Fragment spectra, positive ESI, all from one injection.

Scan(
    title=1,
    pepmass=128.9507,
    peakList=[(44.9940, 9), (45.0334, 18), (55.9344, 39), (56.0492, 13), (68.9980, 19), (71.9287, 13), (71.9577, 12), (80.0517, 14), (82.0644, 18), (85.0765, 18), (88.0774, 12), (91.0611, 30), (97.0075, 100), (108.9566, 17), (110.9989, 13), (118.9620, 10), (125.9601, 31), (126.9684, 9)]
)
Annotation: Best ion formula, uncertain: C2H3Cl2O2+. This scan alone may not settle the call. Much of the strong signal is not assigned to this ion. Elutes at 1.4 min.

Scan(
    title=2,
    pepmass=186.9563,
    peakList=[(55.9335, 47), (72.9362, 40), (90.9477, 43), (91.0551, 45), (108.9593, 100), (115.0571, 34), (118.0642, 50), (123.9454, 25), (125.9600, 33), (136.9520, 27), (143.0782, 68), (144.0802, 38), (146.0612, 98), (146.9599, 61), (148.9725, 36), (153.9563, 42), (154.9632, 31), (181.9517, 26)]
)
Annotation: Reads as inorganic or metal-containing ion. This scan alone may not settle the call. Estimated probability 0.78. Elutes at 1.4 min.

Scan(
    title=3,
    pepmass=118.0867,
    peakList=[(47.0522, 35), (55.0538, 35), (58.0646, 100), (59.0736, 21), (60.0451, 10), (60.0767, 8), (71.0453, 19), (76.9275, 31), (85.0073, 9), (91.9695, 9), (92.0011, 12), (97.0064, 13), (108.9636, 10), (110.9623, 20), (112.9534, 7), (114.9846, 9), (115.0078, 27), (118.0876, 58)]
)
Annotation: The ion is C5H12NO2+. This scan alone may not settle the call. Elutes at 1.4 min.

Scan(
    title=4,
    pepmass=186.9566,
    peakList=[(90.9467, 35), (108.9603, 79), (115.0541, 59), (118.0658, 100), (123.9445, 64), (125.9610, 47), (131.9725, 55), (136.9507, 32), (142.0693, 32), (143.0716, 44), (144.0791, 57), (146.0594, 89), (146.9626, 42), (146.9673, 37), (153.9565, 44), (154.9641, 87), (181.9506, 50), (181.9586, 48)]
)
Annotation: Reads as inorganic or metal-containing ion. Estimated probability 0.65. Elutes at 1.5 min.

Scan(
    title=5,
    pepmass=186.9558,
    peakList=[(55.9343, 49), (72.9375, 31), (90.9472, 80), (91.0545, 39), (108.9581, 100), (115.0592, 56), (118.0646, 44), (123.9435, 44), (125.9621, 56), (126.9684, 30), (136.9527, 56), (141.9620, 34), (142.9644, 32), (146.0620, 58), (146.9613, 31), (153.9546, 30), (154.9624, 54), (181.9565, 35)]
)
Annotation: Reads as inorganic or metal-containing ion. This scan alone may not settle the call. Estimated probability 0.78. Elutes at 1.5 min.

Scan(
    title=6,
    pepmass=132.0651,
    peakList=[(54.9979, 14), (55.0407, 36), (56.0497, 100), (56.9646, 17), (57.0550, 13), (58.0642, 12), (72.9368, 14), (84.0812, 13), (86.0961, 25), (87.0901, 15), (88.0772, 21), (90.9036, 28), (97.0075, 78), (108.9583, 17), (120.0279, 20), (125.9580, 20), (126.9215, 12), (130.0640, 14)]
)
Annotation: The ion is C5H10NO3+. Elutes at 1.5 min.

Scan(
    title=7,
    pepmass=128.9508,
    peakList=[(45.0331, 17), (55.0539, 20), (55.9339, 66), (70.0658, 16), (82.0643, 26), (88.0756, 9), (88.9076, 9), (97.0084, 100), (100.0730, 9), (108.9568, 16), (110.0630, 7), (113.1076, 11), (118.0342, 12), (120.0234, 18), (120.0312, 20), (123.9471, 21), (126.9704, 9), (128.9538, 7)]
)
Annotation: Not annotated. Elutes at 1.5 min.

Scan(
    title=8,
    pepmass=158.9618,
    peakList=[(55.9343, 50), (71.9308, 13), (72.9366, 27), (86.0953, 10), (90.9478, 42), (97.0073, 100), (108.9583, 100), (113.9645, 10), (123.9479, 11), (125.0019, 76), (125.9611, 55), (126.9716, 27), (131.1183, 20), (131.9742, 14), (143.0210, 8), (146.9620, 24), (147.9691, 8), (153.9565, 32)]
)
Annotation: Reads as inorganic or metal-containing ion. Estimated probability 0.80. Elutes at 1.5 min.

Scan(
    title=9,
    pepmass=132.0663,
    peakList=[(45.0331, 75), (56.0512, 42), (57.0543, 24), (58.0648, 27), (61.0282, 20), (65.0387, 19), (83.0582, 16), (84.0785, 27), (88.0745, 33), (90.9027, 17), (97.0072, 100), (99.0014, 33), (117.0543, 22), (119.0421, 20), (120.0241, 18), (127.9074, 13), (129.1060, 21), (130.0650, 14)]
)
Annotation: Low-mass fragments fit 117.0543 C5H9O3+, 65.0387 C5H5+, 61.0282 C2H5O2+, 58.0648 C3H8N+, 45.0331 C2H5O+. Elutes at 1.5 min.

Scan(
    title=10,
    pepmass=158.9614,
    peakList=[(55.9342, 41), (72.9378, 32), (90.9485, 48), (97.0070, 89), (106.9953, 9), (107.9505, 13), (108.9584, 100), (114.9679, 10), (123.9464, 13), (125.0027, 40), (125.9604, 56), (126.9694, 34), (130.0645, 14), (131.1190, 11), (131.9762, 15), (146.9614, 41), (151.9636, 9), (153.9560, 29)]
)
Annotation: Reads as inorganic or metal-containing ion. Estimated probability 0.80. Elutes at 1.5 min.

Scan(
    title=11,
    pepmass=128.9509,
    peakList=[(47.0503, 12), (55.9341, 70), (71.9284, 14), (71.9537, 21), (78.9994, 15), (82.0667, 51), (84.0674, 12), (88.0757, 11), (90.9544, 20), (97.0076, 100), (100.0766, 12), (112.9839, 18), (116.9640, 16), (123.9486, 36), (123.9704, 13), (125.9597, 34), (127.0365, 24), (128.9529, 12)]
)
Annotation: Best ion formula, uncertain: C2H3Cl2O2+. This scan alone may not settle the call. Much of the strong signal is not assigned to this ion. Elutes at 1.5 min.

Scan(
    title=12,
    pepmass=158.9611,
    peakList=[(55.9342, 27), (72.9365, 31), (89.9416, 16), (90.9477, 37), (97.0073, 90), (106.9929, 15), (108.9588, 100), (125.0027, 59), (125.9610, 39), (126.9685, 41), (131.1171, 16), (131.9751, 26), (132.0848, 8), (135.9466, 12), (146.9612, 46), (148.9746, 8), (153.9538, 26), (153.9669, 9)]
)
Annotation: Reads as inorganic or metal-containing ion. Estimated probability 0.80. Elutes at 1.6 min.

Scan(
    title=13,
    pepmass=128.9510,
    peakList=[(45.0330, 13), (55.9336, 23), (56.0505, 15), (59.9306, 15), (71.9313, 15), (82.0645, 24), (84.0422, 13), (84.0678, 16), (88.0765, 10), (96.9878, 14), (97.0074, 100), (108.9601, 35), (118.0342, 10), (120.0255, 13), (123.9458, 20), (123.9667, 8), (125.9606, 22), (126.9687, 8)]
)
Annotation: Best ion formula, uncertain: C2H3Cl2O2+. This scan alone may not settle the call. Much of the strong signal is not assigned to this ion. Elutes at 1.6 min.

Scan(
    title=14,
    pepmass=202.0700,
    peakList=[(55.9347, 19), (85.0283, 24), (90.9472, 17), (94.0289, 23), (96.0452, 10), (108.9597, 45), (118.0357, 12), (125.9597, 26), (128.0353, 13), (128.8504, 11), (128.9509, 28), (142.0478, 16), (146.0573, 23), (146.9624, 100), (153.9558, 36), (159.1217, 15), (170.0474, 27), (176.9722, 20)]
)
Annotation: Low-mass fragments fit 96.0452 C5H6NO+, 94.0289 C5H4NO+, 85.0283 C4H5O2+. Elutes at 1.6 min.

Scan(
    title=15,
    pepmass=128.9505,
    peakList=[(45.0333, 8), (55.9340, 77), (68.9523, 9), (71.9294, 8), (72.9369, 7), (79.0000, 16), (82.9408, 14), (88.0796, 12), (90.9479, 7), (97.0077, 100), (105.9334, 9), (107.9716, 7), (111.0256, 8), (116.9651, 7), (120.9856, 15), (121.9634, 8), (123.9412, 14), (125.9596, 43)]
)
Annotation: Best ion formula, uncertain: C2H3Cl2O2+. This scan alone may not settle the call. Much of the strong signal is not assigned to this ion. Elutes at 1.6 min.

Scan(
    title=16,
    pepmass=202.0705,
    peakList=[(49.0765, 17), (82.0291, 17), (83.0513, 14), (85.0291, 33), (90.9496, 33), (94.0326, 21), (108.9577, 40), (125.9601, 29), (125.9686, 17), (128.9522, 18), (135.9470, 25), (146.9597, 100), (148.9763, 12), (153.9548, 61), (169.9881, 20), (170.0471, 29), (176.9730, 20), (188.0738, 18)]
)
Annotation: Best ion formula, uncertain: C8H12NO5+. Much of the strong signal is not assigned to this ion. Elutes at 1.6 min.

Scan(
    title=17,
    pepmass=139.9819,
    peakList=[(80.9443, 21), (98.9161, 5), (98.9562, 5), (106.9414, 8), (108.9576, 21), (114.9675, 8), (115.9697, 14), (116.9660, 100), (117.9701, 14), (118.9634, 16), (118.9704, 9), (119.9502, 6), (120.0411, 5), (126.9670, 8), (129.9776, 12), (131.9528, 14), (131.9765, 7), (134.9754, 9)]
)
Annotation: Reads as inorganic or metal-containing ion. Estimated probability 0.65. Elutes at 1.6 min.

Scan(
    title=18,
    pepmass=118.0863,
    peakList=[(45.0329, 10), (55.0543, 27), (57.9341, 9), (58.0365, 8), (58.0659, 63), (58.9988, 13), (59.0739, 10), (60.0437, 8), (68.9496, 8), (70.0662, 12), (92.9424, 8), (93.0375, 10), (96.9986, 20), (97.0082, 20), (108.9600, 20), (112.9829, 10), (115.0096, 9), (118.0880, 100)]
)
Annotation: Losses from the precursor: C2H4O2 to 58.0659. Low-mass fragments fit 60.0437 C2H6NO+, 58.0659 C3H8N+, 55.0543 C4H7+, 45.0329 C2H5O+. Elutes at 1.6 min.

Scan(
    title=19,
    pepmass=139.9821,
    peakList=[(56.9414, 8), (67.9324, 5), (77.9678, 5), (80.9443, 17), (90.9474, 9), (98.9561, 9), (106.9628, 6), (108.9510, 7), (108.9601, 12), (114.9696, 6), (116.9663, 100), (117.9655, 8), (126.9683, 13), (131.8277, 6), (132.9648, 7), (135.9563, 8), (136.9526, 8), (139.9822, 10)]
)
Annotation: Reads as inorganic or metal-containing ion. Estimated probability 0.65. Elutes at 1.6 min.

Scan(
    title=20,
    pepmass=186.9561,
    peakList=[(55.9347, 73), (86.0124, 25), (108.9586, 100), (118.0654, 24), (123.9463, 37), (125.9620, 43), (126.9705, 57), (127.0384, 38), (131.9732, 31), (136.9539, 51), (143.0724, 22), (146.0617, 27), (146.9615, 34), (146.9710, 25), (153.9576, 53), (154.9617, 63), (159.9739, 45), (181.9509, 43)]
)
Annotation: Reads as inorganic or metal-containing ion. Estimated probability 0.80. Elutes at 1.6 min.

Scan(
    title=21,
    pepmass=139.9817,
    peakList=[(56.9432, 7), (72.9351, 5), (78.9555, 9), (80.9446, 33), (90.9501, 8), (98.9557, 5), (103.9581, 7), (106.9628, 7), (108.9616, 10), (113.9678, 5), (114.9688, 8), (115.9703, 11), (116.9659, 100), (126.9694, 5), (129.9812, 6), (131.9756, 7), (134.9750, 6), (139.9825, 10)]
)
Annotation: Reads as inorganic or metal-containing ion. Estimated probability 0.65. Elutes at 1.6 min.

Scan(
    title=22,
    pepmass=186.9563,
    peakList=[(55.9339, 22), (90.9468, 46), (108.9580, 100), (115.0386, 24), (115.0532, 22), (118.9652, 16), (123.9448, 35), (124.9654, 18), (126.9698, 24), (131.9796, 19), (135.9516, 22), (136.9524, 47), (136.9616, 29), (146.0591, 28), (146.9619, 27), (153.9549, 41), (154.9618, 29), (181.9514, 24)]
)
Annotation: Reads as inorganic or metal-containing ion. Estimated probability 0.65. Elutes at 1.7 min.

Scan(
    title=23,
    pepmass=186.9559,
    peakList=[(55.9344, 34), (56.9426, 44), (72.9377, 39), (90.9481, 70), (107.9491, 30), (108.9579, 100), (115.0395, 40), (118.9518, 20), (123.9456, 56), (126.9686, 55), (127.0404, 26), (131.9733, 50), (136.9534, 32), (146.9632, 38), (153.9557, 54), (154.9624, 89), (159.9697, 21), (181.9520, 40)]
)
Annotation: Reads as inorganic or metal-containing ion. Estimated probability 0.80. Elutes at 1.7 min.

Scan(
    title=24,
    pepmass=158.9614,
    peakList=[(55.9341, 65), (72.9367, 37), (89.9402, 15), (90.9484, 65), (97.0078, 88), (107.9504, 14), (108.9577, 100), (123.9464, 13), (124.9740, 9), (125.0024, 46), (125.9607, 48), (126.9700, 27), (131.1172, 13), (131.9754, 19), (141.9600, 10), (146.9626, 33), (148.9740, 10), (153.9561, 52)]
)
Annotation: Reads as inorganic or metal-containing ion. Estimated probability 0.80. Elutes at 1.7 min.

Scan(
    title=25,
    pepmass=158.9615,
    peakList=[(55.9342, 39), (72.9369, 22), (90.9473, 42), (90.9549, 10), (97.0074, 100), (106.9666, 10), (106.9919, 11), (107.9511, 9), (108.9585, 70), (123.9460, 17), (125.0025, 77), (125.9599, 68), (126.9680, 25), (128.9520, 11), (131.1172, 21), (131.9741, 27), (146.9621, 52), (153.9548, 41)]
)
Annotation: Reads as inorganic or metal-containing ion. Estimated probability 0.80. Elutes at 1.7 min.

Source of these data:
Species: Dictyotales
Acquired on: UHPLC-ESI-MS qTof
Study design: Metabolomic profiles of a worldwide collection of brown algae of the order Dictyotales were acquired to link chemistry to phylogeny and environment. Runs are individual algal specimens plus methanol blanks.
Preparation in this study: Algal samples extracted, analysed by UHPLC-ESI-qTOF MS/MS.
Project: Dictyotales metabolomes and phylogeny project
Tags: Dictyotales, Biogeography, Chemotaxonomy, Phylogeny
